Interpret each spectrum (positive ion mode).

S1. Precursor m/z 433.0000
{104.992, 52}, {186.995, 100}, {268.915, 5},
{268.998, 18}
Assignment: Reads as salt cluster ion (C10H15O10Na6+). RT 2.7 min.

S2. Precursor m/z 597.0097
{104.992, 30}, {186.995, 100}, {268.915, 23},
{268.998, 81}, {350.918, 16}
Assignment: Reads as salt cluster ion (C14H21O14Na8+). RT 2.7 min.

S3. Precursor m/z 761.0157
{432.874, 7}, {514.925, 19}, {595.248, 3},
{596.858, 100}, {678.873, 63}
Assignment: Reads as salt cluster ion (C18H27O18Na10+). A better scan would help confirm this. RT 2.7 min.

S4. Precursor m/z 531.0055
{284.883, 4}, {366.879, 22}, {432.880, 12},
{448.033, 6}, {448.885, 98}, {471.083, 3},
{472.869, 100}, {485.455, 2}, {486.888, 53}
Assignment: Likely inorganic or metal-containing ion. RT 2.7 min.

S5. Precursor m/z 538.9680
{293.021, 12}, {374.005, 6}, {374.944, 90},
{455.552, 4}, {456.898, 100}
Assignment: Likely inorganic or metal-containing ion. RT 2.8 min.

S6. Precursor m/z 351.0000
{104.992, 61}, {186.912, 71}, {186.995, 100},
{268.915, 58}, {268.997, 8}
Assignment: Reads as salt cluster ion (C8H12O8Na5+). A better scan would help confirm this. RT 2.8 min.

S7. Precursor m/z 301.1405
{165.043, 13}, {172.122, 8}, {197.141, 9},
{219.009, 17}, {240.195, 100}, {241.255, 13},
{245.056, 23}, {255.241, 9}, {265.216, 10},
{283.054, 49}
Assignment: Tentative composition C16H22NaO4+. A better scan would help confirm this. RT 2.9 min.

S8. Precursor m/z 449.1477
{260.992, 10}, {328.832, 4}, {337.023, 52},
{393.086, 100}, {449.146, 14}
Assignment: Precursor loses C4H8 to 393.086. Candidate ion formulas, none certain: C19H31O8P2+, score 0.38; C24H27NaO5P+, score 0.13. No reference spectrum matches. RT 3.0 min.

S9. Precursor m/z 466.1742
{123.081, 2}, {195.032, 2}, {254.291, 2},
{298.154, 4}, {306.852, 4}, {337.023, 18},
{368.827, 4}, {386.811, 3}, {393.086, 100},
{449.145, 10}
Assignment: Candidate ion formulas, none certain: C28H24N3O4+, score 0.65. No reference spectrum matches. RT 3.1 min.

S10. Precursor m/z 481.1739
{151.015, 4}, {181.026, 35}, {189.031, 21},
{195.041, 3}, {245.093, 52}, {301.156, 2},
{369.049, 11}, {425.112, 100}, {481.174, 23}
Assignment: Precursor loses C4H8 to 425.112. Candidate ion formulas, none certain: C20H35O9P2+, score 0.41; C25H31NaO6P+, score 0.15. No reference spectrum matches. RT 3.1 min.

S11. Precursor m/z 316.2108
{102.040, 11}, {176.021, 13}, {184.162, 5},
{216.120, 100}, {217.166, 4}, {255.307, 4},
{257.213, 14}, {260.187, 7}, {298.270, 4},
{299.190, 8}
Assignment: The ion is C16H30NO5+. A better scan would help confirm this. Some main peaks are unassigned, so the spectrum may be mixed. RT 3.3 min.

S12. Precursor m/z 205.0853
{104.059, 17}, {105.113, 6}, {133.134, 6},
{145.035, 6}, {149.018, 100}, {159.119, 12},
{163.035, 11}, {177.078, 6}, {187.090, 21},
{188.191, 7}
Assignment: Tentative composition C12H13O3+. A better scan would help confirm this. Some main peaks are unassigned, so the spectrum may be mixed. RT 3.3 min.

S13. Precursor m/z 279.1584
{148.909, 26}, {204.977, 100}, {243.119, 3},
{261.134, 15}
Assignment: Tentative composition C16H23O4+. A better scan would help confirm this. Some main peaks are unassigned, so the spectrum may be mixed. RT 3.3 min.

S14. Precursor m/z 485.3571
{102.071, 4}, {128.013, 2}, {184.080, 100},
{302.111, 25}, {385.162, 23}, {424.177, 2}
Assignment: Tentative composition C26H49N2O6+. A better scan would help confirm this. RT 3.5 min.

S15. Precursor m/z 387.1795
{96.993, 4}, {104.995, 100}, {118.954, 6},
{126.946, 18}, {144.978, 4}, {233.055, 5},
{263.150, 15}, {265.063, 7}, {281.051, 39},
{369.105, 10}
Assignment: Tentative composition C22H27O6+. A better scan would help confirm this. Some main peaks are unassigned, so the spectrum may be mixed. RT 3.6 min.

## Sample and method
Mass spectrometer: LTQ Velos ETD
Run type: pooled QC
Method: LC-MS/MS lipidomics, positive mode
Data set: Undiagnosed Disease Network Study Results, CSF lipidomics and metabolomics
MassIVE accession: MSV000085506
